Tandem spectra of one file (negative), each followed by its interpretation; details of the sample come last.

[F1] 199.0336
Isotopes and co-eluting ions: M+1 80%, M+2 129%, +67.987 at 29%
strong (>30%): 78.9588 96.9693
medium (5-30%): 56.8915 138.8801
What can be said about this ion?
Reads as inorganic or metal-containing ion. RT 0.7 min. CE 35.

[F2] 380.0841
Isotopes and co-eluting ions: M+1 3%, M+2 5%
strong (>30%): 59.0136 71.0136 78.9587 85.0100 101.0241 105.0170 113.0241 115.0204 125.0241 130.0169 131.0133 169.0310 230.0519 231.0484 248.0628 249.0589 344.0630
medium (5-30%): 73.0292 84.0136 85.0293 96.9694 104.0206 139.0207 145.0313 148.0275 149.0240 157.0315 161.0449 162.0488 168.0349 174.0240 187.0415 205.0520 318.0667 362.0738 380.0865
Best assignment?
Precursor loses H2O to 362.0738, 2 H2O to 344.0630. Tentative formulas, best first: C16H19N3O4PS- (91% of fragment height). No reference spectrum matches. RT 0.7 min. CE 35.

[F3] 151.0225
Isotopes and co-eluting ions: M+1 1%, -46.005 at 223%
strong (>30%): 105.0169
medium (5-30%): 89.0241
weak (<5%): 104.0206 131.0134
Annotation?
Precursor loses CH2O2 to 105.0169. No confident formula. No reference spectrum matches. RT 0.8 min. CE 35.

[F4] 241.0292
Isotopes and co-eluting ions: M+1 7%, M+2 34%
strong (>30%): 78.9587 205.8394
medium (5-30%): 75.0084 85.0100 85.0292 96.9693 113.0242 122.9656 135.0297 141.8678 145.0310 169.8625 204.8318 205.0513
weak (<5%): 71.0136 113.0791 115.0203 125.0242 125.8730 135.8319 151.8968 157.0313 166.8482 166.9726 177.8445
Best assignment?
Reads as inorganic or metal-containing ion. RT 0.8 min. CE 35.

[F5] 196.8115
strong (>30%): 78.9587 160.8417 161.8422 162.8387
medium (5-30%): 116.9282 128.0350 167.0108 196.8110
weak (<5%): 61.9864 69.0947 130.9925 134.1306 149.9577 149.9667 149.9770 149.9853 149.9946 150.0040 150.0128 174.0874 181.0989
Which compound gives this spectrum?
Reads as inorganic or metal-containing ion. The spectrum may be mixed. RT 1.8 min. CE 35.

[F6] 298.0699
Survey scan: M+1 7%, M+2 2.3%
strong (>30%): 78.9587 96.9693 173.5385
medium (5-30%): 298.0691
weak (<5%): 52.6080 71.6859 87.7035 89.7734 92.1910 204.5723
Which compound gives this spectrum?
Ion C9H17NO8P-, likely [M-H]- of C9H18NO8P; structure open. RT 4.4 min. CE 35.
Chance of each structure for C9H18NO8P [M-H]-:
- O=C(O)C1CCCN1CC(O)C(O)COP(=O)(O)O, p=38%
- Phosphopantothenic acid, CC(C)(COP(=O)(O)O)C(O)C(=O)NCCC(=O)O, p=22%
- not listed, p=40%
Peak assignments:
- 298.0691 C9H17NO8P- (precursor)
- 96.9693 H2O4P-
- 78.9587 O3P-

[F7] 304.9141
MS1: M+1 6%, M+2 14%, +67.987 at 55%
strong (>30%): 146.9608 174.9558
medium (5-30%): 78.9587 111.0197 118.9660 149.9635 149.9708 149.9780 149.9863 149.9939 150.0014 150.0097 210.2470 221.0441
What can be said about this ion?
Reads as inorganic or metal-containing ion. RT 5.2 min. CE 35.

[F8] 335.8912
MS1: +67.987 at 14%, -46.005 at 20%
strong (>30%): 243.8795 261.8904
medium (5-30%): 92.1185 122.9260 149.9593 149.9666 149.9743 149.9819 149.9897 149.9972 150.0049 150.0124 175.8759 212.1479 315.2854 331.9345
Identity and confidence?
Reads as inorganic or metal-containing ion. RT 6.1 min. CE 35.

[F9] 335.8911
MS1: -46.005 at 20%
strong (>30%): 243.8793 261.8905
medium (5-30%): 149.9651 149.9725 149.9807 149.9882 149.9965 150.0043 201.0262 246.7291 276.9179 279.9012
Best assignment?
Reads as inorganic or metal-containing ion. RT 6.8 min. CE 35.

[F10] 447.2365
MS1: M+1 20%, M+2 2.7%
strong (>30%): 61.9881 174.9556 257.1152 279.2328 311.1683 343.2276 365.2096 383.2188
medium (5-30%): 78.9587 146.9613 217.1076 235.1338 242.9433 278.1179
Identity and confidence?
Ion formula C23H36NaO7-; adduct and structure open. This ion alone may not settle the call. RT 9.7 min. CE 35.
Peak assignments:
- 383.2188 C22H32NaO4- (CH2O2 + H2O lost)
- 343.2276 C22H31O3- (CH5NaO4 lost)
- 279.2328 C18H31O2- (C5H5NaO5 lost)
- 257.1152 C14H18NaO3- (C9H18O4 lost)
- 235.1338 C14H19O3-
- 217.1076 C10H17O5-

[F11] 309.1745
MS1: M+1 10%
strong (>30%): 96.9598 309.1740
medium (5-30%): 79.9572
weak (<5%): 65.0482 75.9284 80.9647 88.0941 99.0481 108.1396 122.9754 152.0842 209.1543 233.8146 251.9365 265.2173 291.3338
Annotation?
Tentative formulas, best first: C14H29O5S- (57% of fragment height). Top candidate: [M-H]- of C14H30O5S. If C14H29O5S-: fragments: 96.9598 HO4S-, 80.9647 HO3S-. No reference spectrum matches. RT 10.4 min. CE 35.

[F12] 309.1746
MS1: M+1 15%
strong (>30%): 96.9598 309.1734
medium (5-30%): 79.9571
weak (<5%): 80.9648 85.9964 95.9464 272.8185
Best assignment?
Likely C12-ae1s (tentative), CCCCCCCCCCCCOCCOS(=O)(=O)O or a close isomer (C14H30O5S, [M-H]-). Likely class: Organic sulfuric acids and derivatives. RT 11.1 min. CE 35.
Chance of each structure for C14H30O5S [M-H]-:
- C12-ae1s (tentative), CCCCCCCCCCCCOCCOS(=O)(=O)O, p=80%
- not listed, p=20%
Peak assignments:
- 309.1734 C14H29O5S- (precursor)
- 96.9598 HO4S-
- 80.9648 HO3S-

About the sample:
Species: Homo sapiens
Acquired on: Thermo Fusion Tribrid Orbitrap
Clinical group: ulcerative colitis
Treatment: before FMT-AID
Material: colon biopsy
Sample: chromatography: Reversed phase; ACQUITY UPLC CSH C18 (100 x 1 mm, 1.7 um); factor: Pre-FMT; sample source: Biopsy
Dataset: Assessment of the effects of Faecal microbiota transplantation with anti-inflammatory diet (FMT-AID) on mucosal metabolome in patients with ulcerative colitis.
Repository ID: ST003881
